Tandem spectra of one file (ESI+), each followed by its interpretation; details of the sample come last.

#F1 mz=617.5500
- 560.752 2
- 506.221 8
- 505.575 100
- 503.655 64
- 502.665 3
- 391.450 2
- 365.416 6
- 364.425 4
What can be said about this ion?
Likely inorganic or metal-containing ion. This scan alone may not settle the call. Confidence 0.78. It comes off at 19.8 min.

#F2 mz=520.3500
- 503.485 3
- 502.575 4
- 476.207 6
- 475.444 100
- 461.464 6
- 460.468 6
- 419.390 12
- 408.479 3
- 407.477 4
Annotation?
Best ion formula, uncertain: C30H51NO4P+. This scan alone may not settle the call. Much of the strong signal is not assigned to this ion. It comes off at 19.9 min.

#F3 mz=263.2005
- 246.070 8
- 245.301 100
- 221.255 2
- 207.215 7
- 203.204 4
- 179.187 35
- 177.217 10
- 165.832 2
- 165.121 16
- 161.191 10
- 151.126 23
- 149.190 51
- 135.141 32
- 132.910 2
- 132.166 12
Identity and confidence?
Composition C17H27O2+; not identified further. This scan alone may not settle the call. Much of the strong signal is not assigned to this ion. It comes off at 19.9 min.

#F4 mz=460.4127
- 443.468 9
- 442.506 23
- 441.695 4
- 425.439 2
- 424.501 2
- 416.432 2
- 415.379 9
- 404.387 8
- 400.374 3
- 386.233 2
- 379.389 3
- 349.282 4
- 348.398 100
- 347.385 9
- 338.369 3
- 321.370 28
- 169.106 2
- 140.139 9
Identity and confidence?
Best ion formula, uncertain: C30H54NO2+. This scan alone may not settle the call. It comes off at 19.9 min.

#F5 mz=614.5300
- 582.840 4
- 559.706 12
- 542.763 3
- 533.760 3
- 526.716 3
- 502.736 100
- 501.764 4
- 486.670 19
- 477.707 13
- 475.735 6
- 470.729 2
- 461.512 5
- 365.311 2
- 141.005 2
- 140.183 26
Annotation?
Likely inorganic or metal-containing ion. This scan alone may not settle the call. Confidence 0.78. It comes off at 19.9 min.

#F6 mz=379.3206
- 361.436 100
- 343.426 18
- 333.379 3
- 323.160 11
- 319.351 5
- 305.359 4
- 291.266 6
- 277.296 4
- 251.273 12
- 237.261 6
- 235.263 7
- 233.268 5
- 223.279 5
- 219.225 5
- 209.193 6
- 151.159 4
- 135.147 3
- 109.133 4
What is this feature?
Composition C24H43O3+; not identified further. This scan alone may not settle the call. Much of the strong signal is not assigned to this ion. It comes off at 20.0 min.

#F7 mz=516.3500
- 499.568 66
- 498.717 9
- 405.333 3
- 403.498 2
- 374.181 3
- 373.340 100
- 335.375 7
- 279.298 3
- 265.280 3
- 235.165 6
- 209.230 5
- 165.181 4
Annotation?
Composition C27H50NO8+; not identified further. This scan alone may not settle the call. It comes off at 20.0 min.

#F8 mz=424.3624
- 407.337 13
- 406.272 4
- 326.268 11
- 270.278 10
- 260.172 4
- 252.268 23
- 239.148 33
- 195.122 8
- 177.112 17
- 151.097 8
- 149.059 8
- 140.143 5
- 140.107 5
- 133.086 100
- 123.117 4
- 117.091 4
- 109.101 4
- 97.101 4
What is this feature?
[M+NH4]+ of C22H46O6; probably Laureth-5, CCCCCCCCCCCCOCCOCCOCCOCCOCCO or a near isomer. Class: Organooxygen compounds. Confidence 0.76. It comes off at 20.0 min.
Annotated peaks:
407.337 C22H47O6+ (NH3 lost)
326.268 C19H36NO3+ (C3H14O3 lost)
239.148 C10H23O6+ (C12H27N lost)
195.122 C8H19O5+
151.097 C6H15O4+
123.117 C9H15+
117.091 C6H13O2+
109.101 C8H13+
97.101 C7H13+
Structure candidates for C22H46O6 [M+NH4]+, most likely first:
Laureth-5, CCCCCCCCCCCCOCCOCCOCCOCCOCCO (76%)
other (24%)

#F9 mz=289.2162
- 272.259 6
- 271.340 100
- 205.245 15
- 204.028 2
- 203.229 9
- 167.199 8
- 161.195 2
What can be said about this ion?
Composition C19H29O2+; not identified further. This scan alone may not settle the call. Much of the strong signal is not assigned to this ion. It comes off at 20.1 min.

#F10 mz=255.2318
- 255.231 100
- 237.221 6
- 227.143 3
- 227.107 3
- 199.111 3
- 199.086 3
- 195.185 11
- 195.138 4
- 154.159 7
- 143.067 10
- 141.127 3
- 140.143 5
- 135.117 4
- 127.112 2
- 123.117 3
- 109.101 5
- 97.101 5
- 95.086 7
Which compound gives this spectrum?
Likely formula C16H30O2 ([M+H]+, ion C16H31O2+). It comes off at 20.1 min.

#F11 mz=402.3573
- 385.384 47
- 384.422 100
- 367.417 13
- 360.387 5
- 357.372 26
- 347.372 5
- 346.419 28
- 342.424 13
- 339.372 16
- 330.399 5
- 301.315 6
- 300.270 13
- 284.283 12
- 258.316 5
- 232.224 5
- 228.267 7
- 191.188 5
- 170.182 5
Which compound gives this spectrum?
Best ion formula, uncertain: C23H48NO4+. This scan alone may not settle the call. It comes off at 20.1 min.

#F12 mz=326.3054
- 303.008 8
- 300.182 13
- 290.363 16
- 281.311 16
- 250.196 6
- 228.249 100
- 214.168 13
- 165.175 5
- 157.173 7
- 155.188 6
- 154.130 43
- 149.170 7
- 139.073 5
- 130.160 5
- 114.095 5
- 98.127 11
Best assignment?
Best ion formula, uncertain: C20H40NO2+. Much of the strong signal is not assigned to this ion. It comes off at 20.1 min.

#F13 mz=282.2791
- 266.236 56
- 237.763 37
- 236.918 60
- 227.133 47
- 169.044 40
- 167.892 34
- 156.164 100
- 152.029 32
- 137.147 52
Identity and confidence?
Best ion formula, uncertain: C18H36NO+. Much of the strong signal is not assigned to this ion. It comes off at 20.2 min.

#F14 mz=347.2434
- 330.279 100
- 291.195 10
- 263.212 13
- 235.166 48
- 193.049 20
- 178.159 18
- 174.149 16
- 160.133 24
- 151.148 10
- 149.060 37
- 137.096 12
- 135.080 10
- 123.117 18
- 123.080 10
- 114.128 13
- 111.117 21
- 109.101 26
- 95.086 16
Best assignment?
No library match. Formula: undetermined. Small ions: 151.148 C11H19+, 123.117 C9H15+, 114.128 C7H16N+, 111.117 C8H15+, 109.101 C8H13+, 95.086 C7H11+. It comes off at 20.2 min.

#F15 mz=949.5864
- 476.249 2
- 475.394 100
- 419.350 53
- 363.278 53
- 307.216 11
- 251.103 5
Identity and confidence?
Best ion formula, uncertain: C56H87O8P2+. This scan alone may not settle the call. Confidence 0.74. It comes off at 20.2 min.
Annotated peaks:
419.350 C27H47O3+
251.103 C10H20O5P+
Structure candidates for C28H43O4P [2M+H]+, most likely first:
bis(2,4-ditert-butylphenyl) hydrogen phosphate, CC(C)(C)c1ccc(OP(=O)(O)Oc2ccc(C(C)(C)C)cc2C(C)(C)C)c(C(C)(C)C)c1 (29%)
bis(2,6-ditert-butylphenyl) hydrogen phosphate, CC(C)(C)c1cccc(C(C)(C)C)c1OP(=O)(O)Oc1c(C(C)(C)C)cccc1C(C)(C)C (3%)
other (68%)

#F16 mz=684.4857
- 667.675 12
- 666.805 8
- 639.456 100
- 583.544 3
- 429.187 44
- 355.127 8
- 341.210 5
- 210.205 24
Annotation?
Likely siloxane background ion. This scan alone may not settle the call. Confidence 0.93. It comes off at 20.2 min.

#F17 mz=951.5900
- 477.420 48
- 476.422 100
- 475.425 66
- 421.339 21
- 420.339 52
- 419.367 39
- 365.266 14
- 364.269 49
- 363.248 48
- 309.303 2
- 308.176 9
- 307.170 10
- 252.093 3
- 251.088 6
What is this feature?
Best ion formula, uncertain: C56H87O8P2+. What was isolated is the M+2 isotope of that ion. Confidence 0.59. It comes off at 20.3 min.

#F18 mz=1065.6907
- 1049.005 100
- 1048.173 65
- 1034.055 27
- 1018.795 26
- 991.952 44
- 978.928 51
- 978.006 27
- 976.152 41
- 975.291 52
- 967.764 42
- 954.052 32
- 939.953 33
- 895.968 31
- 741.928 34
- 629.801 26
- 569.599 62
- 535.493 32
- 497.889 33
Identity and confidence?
Best ion formula, uncertain: C52H104N2NaO14P2+. Another ion of the same compound would help confirm this. Much of the strong signal is not assigned to this ion. It comes off at 20.4 min.

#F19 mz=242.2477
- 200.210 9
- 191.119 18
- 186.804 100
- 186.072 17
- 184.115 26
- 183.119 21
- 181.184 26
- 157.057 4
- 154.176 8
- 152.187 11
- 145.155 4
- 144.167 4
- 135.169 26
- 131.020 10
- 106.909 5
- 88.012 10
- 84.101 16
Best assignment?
Best ion formula, uncertain: C15H32NO+. This scan alone may not settle the call. Much of the strong signal is not assigned to this ion. It comes off at 20.5 min.

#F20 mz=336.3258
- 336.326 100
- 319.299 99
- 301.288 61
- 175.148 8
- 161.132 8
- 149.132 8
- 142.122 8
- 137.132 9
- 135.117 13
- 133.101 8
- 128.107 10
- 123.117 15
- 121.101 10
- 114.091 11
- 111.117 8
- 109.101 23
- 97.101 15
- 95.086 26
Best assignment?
Composition C22H42NO+; not identified further. Confidence 0.99. It comes off at 20.6 min.
Annotated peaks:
336.326 C22H42NO+ precursor
319.299 C22H39O+ (NH3 lost)
301.288 C22H37+ (H2O + NH3 lost)
175.148 C13H19+ (C9H23NO lost)
161.132 C12H17+ (C10H25NO lost)
149.132 C11H17+ (C11H25NO lost)
142.122 C8H16NO+ (C14H26 lost)
137.132 C10H17+ (C12H25NO lost)
135.117 C10H15+
133.101 C10H13+
128.107 C7H14NO+
123.117 C9H15+
121.101 C9H13+
114.091 C6H12NO+
111.117 C8H15+
109.101 C8H13+
97.101 C7H13+
95.086 C7H11+

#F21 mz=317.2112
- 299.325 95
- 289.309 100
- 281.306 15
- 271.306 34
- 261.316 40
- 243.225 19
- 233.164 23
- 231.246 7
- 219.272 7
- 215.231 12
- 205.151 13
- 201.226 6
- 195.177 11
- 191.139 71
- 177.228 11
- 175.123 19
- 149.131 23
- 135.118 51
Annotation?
Composition C20H29O3+; not identified further. This scan alone may not settle the call. Much of the strong signal is not assigned to this ion. It comes off at 20.6 min.

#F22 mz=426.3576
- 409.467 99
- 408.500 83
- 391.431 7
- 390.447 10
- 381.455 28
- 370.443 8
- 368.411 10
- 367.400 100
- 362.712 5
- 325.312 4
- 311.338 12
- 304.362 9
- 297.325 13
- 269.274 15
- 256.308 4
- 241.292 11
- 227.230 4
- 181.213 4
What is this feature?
Composition C25H48NO4+; not identified further. This scan alone may not settle the call. It comes off at 20.6 min.

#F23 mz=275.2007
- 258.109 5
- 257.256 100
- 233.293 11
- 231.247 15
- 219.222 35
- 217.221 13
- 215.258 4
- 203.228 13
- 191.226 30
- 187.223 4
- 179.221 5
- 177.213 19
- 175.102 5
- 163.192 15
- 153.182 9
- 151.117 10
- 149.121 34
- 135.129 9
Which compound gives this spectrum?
Best ion formula, uncertain: C18H27O2+. This scan alone may not settle the call. Much of the strong signal is not assigned to this ion. It comes off at 20.6 min.

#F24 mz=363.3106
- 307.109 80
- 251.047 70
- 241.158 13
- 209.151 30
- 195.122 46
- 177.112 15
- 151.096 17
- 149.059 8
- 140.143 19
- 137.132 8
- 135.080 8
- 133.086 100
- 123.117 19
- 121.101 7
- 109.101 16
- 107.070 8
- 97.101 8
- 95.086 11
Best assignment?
[M+H]+ of C20H42O5; probably 3,6,9,12-Tetraoxatetracosan-1-ol, CCCCCCCCCCCCOCCOCCOCCOCCO or a near isomer. Class: Organooxygen compounds. Confidence 0.85. It comes off at 20.6 min.
Annotated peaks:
195.122 C8H19O5+ (C12H24 lost)
151.096 C6H15O4+
137.132 C10H17+
135.080 C9H11O+
123.117 C9H15+
121.101 C9H13+
109.101 C8H13+
107.070 C4H11O3+
97.101 C7H13+
95.086 C7H11+
Structure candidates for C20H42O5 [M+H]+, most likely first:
3,6,9,12-Tetraoxatetracosan-1-ol, CCCCCCCCCCCCOCCOCCOCCOCCO (49%)
other (51%)

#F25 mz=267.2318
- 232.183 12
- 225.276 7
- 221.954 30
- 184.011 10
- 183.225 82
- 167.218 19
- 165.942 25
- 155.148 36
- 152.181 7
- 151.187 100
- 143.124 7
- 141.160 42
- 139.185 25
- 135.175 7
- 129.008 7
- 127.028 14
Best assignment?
Composition C17H31O2+; not identified further. This scan alone may not settle the call. Much of the strong signal is not assigned to this ion. It comes off at 20.7 min.

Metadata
Species: Homo sapiens
Mass spectrometer: LTQ Orbitrap Velos
Preparation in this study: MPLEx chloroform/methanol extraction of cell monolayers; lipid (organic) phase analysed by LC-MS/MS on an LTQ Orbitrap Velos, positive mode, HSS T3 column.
Sample metadata: method: lipidomics LC-MS/MS positive mode, HSS T3 column, LTQ Orbitrap Velos; material: primary human airway epithelial cells; time: 36 h; treatment: mock infection
Project: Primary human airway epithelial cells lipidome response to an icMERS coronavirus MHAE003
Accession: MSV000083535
